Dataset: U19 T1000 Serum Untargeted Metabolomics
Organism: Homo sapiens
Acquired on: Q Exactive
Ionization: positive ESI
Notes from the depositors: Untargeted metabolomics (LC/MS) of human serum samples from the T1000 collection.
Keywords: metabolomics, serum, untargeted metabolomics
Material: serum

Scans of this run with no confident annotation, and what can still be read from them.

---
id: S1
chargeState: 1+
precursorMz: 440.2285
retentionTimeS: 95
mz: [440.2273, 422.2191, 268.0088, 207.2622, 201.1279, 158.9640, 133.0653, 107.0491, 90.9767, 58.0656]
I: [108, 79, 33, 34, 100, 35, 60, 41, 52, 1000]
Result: Tentatively CN(C)CC(c1ccc(OC2OC(C(=O)O)C(O)C(O)C2O)cc1)C1(O)CCCCC1 or a related isomer (C22H33NO8, [M+H]+). Class: Organooxygen compounds. (p = 0.66).
Peak formulas, by exact mass: 58.0656 C3H8N+ | 107.0491 C7H7O+ | 133.0653 C9H9O+ | 201.1279 C14H17O+ | 422.2191 C22H32NO7+ | 440.2273 C22H34NO8+ precursor
Ranked candidates for C22H33NO8 [M+H]+: CN(C)CC(c1ccc(OC2OC(C(=O)O)C(O)C(O)C2O)cc1)C1(O)CCCCC1 (66%) | other (34%)

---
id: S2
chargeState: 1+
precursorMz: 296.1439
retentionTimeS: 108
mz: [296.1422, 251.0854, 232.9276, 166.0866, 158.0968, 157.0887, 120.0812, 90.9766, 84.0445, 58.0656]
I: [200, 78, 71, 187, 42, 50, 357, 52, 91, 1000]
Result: Tentatively sumatriptan, CNS(=O)(=O)Cc1ccc2[nH]cc(CCN(C)C)c2c1 (C14H21N3O2S, [M+H]+). Class: Indoles and derivatives. (p = 0.53).
Peak formulas, by exact mass: 58.0656 C3H8N+ | 84.0445 C4H6NO+ | 120.0812 C8H10N+ | 158.0968 C11H12N+ | 166.0866 C9H12NO2+ | 251.0854 C12H15N2O2S+ | 296.1422 C14H22N3O2S+ precursor
Ranked candidates for C14H21N3O2S [M+H]+: sumatriptan, CNS(=O)(=O)Cc1ccc2[nH]cc(CCN(C)C)c2c1 (53%) | other (47%)

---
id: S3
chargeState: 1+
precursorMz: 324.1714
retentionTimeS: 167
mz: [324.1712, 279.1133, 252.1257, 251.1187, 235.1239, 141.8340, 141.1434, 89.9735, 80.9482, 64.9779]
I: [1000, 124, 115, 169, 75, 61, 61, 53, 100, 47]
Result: Likely formula C19H21N3O2 ([M+H]+, ion C19H22N3O2+). Class: Azoles. (p = 0.96).
Peak formulas, by exact mass: 235.1239 C16H15N2+ | 251.1187 C16H15N2O+ | 252.1257 C16H16N2O+• | 279.1133 C17H15N2O2+ | 324.1712 C19H22N3O2+ precursor
Ranked candidates for C19H21N3O2 [M+H]+: Cc1cccc(-c2nc3ccc(CO)cn3c2CC(=O)N(C)C)c1 (in silico) (5%) | Cc1ccn2c(CC(=O)N(C)C)c(-c3ccc(CO)cc3)nc2c1 (in silico) (4%) | Cc1ccc2nc(-c3cccc(C)c3O)c(CC(=O)N(C)C)n2c1 (in silico) (3%) | Cc1ccc(O)c(-c2nc3ccc(C)cn3c2CC(=O)N(C)C)c1 (in silico) (3%) | Cc1ccc(-c2nc3cc(CO)ccn3c2CC(=O)N(C)C)cc1 (in silico) (3%) | other (82%)
